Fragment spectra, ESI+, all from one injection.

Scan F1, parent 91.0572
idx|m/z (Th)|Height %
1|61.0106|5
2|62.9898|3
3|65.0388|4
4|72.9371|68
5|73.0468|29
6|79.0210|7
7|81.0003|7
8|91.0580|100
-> Losses from the precursor: H2O to 73.0468. Observed at 6.6 min.

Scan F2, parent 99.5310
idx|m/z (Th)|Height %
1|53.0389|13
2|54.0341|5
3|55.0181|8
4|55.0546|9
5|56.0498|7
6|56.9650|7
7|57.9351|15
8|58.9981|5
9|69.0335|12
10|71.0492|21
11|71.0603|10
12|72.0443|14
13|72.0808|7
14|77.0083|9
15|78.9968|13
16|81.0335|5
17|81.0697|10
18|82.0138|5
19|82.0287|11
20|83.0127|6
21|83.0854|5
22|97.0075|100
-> Not annotated. Observed at 6.5 min.

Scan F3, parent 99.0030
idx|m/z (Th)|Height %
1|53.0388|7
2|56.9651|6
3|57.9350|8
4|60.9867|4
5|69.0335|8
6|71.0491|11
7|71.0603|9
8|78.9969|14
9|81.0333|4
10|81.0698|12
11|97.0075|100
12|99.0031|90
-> Losses from the precursor: HF to 78.9969. Observed at 6.6 min.

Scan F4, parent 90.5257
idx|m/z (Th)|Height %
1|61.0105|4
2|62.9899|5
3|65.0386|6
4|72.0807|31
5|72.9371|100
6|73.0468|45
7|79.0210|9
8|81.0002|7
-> Not annotated. Observed at 6.7 min.

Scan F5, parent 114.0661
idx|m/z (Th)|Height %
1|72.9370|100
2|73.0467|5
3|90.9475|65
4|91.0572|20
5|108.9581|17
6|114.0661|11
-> Ion formula probably C4H8N3O+. This spectrum alone may not be enough to confirm it. Much of the strong signal is not assigned to this ion. Observed at 6.6 min.

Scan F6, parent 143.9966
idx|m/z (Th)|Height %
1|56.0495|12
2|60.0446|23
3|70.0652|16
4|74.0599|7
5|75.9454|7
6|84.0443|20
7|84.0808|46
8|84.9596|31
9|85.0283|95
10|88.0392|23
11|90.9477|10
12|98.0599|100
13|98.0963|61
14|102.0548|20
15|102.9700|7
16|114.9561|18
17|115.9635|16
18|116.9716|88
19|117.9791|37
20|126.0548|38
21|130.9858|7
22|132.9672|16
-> Not annotated. Observed at 6.6 min.

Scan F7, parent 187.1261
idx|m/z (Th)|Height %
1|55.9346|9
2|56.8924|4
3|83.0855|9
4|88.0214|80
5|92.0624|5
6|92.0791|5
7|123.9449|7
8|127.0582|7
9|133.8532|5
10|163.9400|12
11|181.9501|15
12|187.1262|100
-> Tentatively 3-cyclohexyl-1,1-dimethylthiourea, CN(C)C(=S)NC1CCCCC1 (C9H18N2S, [M+H]+). A better scan would help confirm this. Observed at 6.6 min.
Structure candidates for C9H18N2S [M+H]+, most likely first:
- 3-cyclohexyl-1,1-dimethylthiourea, CN(C)C(=S)NC1CCCCC1 (53%)
- something else (47%)
Peak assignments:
- 83.0855 C6H11+
- 88.0214 C3H6NS+
- 127.0582 C7H11S+
- 187.1262 C9H19N2S+ (precursor)

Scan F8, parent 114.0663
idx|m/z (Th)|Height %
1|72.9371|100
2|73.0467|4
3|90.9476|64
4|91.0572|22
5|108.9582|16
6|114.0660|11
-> Ion formula probably C4H8N3O+. This spectrum alone may not be enough to confirm it. Much of the strong signal is not assigned to this ion. Observed at 6.5 min.

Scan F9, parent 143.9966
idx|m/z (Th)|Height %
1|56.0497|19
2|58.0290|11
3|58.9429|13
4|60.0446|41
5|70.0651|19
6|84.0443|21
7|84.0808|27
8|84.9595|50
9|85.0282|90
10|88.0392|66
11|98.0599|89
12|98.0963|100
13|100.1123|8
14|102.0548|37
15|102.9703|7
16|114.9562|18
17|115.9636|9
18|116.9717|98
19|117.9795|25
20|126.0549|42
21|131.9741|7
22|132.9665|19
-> Unassigned. Observed at 6.5 min.

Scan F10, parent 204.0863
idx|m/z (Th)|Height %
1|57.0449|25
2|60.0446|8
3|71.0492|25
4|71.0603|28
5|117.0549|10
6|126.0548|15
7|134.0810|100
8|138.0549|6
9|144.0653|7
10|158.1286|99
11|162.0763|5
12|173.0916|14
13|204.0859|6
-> Composition C8H14NO5+; not identified further. A better scan would help confirm this. Observed at 6.6 min.

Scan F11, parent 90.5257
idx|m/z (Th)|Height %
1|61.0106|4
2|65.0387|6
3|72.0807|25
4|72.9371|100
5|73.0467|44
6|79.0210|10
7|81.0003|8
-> Not annotated. Observed at 6.5 min.

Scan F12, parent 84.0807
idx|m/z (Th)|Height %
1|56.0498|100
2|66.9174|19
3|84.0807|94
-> Composition C5H10N+; not identified further. A better scan would help confirm this. Observed at 6.6 min.
Peak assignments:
- 56.0498 C3H6N+
- 84.0807 C5H10N+ (precursor)

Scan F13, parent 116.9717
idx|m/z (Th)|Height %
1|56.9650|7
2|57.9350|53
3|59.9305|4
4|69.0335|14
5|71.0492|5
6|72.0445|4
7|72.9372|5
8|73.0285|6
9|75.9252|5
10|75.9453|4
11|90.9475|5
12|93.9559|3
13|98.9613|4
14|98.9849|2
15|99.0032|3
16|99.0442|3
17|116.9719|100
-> Likely inorganic or metal-containing ion. Observed at 6.6 min.

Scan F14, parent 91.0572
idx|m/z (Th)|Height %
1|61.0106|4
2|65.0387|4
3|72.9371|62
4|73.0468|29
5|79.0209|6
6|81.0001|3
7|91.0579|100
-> Losses from the precursor: H2O to 73.0468. Observed at 6.5 min.

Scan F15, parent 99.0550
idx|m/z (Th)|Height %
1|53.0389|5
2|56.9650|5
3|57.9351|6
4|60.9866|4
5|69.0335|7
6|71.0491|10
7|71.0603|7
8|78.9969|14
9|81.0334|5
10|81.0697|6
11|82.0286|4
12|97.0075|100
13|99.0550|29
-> Composition C4H7N2O+; not identified further. A better scan would help confirm this. Observed at 6.6 min.

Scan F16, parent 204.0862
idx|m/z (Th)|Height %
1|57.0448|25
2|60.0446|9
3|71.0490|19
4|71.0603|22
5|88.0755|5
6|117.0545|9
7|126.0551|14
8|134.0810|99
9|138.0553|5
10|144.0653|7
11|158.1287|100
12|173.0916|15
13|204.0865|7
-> Composition C8H14NO5+; not identified further. A better scan would help confirm this. Observed at 6.5 min.

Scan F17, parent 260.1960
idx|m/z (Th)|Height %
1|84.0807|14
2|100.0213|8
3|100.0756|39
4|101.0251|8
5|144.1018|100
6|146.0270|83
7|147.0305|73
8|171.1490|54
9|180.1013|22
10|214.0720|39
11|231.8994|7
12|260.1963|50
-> Composition C12H26N3O3+; not identified further. A better scan would help confirm this. Observed at 6.6 min.

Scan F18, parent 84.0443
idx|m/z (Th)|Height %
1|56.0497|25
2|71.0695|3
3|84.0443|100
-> C4H6NO+; most likely C4H5NO as [M+H]+. No structure assigned. A better scan would help confirm this. Observed at 6.6 min.
Structure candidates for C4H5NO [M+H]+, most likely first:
- 3-methylideneazetidin-2-one, C=C1CNC1=O (7%)
- allyl isocyanate, C=CCN=C=O (4%)
- 3-ethenylaziridin-2-one, C=CC1NC1=O (3%)
- something else (86%)
Peak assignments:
- 56.0497 C3H6N+
- 84.0443 C4H6NO+ (precursor)

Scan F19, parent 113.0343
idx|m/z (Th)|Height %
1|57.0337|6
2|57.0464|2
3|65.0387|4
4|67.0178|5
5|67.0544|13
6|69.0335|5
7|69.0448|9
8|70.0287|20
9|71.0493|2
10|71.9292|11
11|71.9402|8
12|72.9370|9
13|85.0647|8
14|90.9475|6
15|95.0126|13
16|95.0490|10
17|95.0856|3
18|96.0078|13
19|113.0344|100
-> Likely Uracil, O=c1cc[nH]c(=O)[nH]1 (C4H4N2O2, [M+H]+). Observed at 6.6 min.

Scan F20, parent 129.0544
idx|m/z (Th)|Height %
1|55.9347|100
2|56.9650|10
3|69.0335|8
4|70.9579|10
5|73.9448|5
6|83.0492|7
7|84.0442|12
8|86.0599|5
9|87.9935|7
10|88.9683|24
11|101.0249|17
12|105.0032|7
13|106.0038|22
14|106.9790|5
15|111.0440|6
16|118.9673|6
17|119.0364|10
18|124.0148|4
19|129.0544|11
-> Ion formula probably C6H9O3+. Much of the strong signal is not assigned to this ion. Observed at 6.6 min.

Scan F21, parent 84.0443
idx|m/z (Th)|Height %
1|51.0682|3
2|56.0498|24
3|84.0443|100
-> C4H6NO+; most likely C4H5NO as [M+H]+. No structure assigned. A better scan would help confirm this. Observed at 6.5 min.
Peak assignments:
- 56.0498 C3H6N+
- 84.0443 C4H6NO+ (precursor)

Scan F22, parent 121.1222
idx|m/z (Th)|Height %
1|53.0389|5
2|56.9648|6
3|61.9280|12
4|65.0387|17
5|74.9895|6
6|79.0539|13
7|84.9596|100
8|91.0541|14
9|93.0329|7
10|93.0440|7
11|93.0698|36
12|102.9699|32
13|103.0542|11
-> Unassigned. Observed at 6.5 min.

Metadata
Organism: Homo sapiens
Method: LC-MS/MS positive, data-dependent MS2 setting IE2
Material: meconium
Data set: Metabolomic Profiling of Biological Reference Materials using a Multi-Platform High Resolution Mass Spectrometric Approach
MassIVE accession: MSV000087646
